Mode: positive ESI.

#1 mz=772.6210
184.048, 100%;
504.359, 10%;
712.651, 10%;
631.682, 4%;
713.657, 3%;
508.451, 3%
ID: Best ion formula, uncertain: C44H87NO7P+. tR 1351 s.

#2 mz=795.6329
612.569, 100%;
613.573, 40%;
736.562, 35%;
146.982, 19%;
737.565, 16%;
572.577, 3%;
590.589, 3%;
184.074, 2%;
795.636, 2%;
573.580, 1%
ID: C44H89N2NaO6P+; most likely C44H89N2O6P as [M+Na]+. No structure assigned. Class: Sphingolipids. tR 1349 s.
Peak assignments: 795.636 C44H89N2NaO6P+ precursor | 736.562 C41H80NNaO6P+ loss of C3H9N | 146.982 C2H5NaO4P+

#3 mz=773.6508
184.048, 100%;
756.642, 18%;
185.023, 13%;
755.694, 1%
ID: Best ion formula, uncertain: C44H90N2O6P+. tR 1355 s.

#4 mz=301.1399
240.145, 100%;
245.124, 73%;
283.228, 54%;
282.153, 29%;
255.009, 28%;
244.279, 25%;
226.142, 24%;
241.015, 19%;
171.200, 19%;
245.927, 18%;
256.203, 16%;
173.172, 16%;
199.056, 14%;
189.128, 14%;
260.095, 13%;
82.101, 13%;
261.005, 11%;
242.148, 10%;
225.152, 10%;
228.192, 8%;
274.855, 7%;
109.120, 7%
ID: Best ion formula, uncertain: C16H22NaO4+. This scan alone may not settle the call. tR 1346 s.

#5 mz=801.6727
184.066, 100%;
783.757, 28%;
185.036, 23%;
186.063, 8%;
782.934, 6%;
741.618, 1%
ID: Ion formula C46H92N2O6P+; adduct and structure open. What was isolated is the M+2 isotope of that ion. tR 1345 s.

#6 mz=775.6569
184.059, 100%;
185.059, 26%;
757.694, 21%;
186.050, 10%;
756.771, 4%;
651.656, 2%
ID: Best ion formula, uncertain: C44H90N2O6P+. What was isolated is the M+2 isotope of that ion. tR 1349 s.

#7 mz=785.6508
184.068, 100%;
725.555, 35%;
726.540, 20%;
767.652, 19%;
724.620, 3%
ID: Ion formula C45H90N2O6P+; adduct and structure open. tR 1342 s.

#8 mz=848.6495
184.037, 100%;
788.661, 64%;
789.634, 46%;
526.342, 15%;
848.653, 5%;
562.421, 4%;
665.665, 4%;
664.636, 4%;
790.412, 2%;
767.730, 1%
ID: C50H91NO7P+; most likely C50H90NO7P as [M+H]+. No structure assigned. This scan alone may not settle the call. tR 1353 s.
Peak assignments: 848.653 C50H91NO7P+ precursor | 562.421 C30H61NO6P+ | 526.342 C29H51O6P+• | 184.037 C4H11NO5P+

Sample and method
Organism: Homo sapiens
Extract: modified Folch chloroform/methanol
Method: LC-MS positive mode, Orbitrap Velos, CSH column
Material: plasma
Dataset: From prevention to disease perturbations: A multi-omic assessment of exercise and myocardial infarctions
